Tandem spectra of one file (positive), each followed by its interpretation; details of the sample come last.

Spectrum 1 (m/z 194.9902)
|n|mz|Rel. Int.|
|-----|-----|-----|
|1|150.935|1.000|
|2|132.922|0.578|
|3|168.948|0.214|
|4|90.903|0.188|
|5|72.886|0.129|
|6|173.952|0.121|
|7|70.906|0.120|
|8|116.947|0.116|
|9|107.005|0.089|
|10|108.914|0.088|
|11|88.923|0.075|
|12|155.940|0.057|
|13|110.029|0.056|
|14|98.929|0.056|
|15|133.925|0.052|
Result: Likely inorganic or metal-containing ion. RT = 1.9 min

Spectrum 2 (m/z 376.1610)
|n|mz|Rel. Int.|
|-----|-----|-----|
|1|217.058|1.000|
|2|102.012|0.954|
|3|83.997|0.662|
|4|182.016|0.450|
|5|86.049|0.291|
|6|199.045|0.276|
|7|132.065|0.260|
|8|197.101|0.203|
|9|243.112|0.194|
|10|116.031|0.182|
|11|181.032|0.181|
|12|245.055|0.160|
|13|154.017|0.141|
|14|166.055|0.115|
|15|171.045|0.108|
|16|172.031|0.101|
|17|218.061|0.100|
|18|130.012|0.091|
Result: By mass alone: 132.065 C5H10NO3+. No formula scored well. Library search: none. RT = 1.7 min

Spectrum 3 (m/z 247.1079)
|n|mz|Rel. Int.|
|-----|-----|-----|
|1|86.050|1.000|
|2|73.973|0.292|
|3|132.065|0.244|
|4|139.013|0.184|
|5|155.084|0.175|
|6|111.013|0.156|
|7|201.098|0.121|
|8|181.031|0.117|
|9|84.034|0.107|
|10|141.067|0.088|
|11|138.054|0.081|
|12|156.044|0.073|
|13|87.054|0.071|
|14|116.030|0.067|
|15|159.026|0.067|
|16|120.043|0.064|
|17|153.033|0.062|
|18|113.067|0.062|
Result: By mass alone: 139.013 C5H3N2O3+. No formula scored well. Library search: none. RT = 0.9 min

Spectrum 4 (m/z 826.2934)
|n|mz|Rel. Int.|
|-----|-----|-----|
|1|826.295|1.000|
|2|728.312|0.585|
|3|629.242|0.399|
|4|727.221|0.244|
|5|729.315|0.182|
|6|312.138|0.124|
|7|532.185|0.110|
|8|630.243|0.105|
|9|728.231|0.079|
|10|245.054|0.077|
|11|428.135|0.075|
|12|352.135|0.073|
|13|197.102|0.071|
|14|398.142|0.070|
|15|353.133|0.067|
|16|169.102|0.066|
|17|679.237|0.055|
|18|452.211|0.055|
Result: Neutral losses: H3PO4 to 728.312. By mass alone: 169.102 C13H13+. No formula scored well. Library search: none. RT = 2.0 min

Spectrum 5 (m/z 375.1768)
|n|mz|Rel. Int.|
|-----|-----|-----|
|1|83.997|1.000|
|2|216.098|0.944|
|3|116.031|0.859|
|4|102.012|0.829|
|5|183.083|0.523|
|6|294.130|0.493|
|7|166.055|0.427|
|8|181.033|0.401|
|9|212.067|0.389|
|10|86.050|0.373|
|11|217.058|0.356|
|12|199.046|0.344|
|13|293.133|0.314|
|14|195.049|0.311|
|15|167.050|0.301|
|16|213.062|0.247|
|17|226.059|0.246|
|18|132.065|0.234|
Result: By mass alone: 132.065 C5H10NO3+. No formula scored well. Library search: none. RT = 1.4 min

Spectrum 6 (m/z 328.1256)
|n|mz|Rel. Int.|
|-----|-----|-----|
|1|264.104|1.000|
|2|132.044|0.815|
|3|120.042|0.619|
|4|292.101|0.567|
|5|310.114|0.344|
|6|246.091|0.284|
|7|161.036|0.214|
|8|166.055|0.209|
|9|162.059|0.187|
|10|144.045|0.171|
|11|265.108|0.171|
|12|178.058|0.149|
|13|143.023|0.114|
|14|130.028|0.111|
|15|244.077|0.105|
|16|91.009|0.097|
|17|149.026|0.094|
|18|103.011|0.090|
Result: Neutral losses: H2O to 310.114, 2 H2O to 292.101. No formula scored well. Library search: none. RT = 0.8 min

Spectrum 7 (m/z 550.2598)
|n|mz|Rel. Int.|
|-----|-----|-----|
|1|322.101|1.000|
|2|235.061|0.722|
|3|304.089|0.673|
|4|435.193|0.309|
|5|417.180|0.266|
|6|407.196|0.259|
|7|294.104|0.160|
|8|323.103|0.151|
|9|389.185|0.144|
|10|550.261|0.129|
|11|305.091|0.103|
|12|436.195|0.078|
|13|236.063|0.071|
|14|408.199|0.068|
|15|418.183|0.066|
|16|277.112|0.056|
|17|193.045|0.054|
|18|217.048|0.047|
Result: Ranked ion formulas (unconfirmed): C27H40N3O7S+ (95% of fragment height). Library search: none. RT = 2.7 min

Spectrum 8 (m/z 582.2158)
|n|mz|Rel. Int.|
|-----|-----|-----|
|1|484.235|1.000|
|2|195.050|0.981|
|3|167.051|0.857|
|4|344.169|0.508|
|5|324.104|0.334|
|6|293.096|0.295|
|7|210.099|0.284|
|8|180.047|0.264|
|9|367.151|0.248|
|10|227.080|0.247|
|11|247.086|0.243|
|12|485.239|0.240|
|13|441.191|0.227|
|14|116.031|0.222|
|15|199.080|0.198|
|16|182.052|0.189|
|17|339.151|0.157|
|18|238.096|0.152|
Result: Neutral losses: H3PO4 to 484.235, C2H8NO4P to 441.191. No formula scored well. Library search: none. RT = 1.9 min

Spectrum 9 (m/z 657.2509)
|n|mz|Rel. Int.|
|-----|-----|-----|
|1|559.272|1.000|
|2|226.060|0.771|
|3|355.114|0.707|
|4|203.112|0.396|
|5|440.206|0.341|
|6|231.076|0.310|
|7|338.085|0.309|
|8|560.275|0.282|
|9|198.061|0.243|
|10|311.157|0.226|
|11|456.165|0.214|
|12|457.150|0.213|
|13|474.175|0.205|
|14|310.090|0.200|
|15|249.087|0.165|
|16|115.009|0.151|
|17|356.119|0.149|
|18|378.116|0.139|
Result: Neutral losses: H3PO4 to 559.272. No formula scored well. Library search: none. RT = 1.0 min

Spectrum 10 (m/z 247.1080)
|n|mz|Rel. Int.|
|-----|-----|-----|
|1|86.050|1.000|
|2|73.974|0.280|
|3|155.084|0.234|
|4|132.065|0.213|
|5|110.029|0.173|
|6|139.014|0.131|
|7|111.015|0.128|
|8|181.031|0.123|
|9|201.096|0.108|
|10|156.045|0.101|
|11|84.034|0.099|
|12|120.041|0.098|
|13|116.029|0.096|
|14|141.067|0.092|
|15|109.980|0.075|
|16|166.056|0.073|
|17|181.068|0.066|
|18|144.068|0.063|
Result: Neutral losses: C3H9NO2 to 156.045. No formula scored well. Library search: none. RT = 0.8 min

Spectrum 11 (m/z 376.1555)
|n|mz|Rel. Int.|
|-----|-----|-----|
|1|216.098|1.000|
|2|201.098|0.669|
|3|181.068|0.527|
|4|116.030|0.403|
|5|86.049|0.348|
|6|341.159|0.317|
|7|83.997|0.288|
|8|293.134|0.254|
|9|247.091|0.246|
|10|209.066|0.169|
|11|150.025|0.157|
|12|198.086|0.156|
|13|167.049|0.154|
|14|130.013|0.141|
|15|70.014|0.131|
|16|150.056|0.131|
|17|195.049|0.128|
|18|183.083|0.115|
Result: No formula scored well. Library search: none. RT = 1.1 min

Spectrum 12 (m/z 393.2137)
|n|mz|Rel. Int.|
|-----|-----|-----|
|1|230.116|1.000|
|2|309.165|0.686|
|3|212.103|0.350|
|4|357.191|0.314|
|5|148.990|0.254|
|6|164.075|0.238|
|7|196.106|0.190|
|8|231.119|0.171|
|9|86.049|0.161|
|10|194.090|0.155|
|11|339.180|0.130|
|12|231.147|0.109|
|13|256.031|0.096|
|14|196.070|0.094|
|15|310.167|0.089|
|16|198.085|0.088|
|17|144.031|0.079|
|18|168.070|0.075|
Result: Neutral losses: 2 H2O to 357.191, 3 H2O to 339.180. No formula scored well. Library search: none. RT = 2.0 min

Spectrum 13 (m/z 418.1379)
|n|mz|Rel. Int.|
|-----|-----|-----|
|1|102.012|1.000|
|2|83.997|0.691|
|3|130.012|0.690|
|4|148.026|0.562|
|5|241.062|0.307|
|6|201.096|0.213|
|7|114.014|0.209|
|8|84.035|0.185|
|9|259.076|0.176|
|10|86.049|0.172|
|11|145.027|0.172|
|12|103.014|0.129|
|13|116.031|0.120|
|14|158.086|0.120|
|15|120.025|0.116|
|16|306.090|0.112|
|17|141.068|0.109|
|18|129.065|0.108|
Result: No formula scored well. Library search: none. RT = 1.1 min

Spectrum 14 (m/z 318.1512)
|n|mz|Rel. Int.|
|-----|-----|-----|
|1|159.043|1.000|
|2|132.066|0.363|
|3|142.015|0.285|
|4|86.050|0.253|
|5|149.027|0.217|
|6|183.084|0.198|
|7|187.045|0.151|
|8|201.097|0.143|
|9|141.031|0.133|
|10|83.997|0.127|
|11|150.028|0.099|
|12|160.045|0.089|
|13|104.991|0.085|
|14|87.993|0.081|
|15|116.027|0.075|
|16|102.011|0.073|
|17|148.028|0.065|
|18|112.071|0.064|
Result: By mass alone: 132.066 C5H10NO3+. No formula scored well. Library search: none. RT = 1.6 min

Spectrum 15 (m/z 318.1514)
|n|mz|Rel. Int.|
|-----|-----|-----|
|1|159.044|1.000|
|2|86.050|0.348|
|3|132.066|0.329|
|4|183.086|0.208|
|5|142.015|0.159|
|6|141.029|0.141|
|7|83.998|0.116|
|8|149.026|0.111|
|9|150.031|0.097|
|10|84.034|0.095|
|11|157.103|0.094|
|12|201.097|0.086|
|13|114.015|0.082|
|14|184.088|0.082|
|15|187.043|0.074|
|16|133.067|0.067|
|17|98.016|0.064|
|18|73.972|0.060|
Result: By mass alone: 141.029 C5H5N2O3+, 132.066 C5H10NO3+. No formula scored well. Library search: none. RT = 1.7 min

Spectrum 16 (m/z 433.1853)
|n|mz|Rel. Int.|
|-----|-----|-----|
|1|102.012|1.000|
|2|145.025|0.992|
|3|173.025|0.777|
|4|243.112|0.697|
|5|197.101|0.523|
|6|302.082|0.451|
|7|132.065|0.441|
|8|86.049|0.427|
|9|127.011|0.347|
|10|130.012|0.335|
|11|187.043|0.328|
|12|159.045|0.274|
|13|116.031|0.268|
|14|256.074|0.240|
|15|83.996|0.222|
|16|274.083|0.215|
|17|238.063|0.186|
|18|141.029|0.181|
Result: By mass alone: 141.029 C5H5N2O3+, 132.065 C5H10NO3+. No formula scored well. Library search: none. RT = 1.8 min

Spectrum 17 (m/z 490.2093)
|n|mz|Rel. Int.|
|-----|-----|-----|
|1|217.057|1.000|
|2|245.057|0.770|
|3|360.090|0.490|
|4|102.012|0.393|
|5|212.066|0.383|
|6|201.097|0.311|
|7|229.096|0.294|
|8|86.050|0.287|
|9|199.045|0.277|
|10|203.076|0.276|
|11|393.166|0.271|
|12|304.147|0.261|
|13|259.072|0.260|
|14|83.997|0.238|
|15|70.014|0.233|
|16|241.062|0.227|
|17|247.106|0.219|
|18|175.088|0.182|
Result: No formula scored well. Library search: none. RT = 2.2 min

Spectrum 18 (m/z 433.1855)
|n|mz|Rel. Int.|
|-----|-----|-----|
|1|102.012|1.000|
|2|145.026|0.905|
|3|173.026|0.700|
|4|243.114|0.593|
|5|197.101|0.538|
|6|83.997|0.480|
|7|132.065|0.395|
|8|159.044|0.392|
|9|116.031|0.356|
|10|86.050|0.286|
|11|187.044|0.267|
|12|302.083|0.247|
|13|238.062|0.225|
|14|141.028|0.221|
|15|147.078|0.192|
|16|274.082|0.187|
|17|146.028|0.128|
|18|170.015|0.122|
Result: By mass alone: 141.028 C5H5N2O3+, 132.065 C5H10NO3+. No formula scored well. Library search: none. RT = 1.7 min

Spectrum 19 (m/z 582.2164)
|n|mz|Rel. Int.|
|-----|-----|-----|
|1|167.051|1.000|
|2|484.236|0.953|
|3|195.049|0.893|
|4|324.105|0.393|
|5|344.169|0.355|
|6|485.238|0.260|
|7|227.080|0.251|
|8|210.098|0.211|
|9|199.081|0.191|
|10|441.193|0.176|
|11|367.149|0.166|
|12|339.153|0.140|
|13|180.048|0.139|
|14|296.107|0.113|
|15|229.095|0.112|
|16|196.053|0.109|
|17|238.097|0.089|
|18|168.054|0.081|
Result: Neutral losses: H3PO4 to 484.236, C2H8NO4P to 441.193. No formula scored well. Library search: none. RT = 2.0 min

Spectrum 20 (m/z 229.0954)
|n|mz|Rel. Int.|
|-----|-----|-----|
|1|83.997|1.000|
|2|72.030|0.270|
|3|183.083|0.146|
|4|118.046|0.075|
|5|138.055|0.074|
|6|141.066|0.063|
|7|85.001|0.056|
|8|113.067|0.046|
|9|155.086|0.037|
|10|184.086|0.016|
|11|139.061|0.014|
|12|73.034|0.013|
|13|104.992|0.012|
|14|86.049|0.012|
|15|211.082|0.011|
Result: Ranked ion formulas (unconfirmed): C6H18N2O5P+ (47% of fragment height). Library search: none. RT = 1.4 min

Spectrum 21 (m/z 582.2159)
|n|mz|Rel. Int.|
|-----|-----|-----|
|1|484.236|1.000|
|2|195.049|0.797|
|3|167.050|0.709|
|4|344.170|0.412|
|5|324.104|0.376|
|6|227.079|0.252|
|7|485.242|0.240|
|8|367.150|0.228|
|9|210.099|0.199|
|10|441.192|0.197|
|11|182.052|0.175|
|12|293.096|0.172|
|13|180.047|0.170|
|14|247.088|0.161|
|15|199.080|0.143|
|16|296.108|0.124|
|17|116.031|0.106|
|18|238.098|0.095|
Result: Neutral losses: H3PO4 to 484.236, C2H8NO4P to 441.192. No formula scored well. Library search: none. RT = 1.9 min

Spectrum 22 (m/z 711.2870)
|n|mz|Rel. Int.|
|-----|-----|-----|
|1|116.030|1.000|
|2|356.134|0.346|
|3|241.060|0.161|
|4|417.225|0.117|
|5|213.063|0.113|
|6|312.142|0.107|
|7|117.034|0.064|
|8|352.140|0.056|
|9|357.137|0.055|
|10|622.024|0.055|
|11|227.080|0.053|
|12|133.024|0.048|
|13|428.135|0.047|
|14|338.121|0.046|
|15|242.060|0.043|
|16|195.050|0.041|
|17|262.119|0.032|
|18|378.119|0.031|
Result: No formula scored well. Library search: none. RT = 1.8 min

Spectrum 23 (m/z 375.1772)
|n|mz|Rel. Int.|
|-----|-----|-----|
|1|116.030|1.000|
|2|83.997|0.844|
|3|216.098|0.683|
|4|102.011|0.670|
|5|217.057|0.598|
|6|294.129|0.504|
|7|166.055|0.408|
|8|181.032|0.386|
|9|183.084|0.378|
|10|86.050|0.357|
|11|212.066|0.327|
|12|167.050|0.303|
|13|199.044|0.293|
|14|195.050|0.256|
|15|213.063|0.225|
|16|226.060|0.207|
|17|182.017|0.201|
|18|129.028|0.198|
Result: No formula scored well. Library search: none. RT = 1.5 min

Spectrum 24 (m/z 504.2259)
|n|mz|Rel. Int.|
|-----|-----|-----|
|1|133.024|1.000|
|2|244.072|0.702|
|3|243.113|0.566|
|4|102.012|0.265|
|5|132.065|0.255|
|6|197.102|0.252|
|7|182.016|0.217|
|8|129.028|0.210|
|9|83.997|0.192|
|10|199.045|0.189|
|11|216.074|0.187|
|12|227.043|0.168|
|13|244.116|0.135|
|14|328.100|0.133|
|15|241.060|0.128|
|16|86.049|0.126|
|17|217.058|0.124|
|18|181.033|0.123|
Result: By mass alone: 132.065 C5H10NO3+. No formula scored well. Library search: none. RT = 2.1 min

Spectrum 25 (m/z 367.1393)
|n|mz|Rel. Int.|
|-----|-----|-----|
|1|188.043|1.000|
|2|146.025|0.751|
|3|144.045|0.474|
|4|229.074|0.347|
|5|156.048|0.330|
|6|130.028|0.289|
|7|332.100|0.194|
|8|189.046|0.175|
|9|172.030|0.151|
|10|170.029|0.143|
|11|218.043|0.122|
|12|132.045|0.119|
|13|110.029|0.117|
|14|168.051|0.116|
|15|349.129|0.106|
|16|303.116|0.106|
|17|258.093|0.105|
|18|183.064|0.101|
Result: Neutral losses: H2O to 349.129, H2O + NH3 to 332.100. No formula scored well. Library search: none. RT = 1.6 min

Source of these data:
Sample origin: Photobacterium galatheae
Acquired on: impact HD
Run details: extract: water; setting: growth temperature 30 C; medium: DSMZ medium 535; strain: DSM 100496
Title: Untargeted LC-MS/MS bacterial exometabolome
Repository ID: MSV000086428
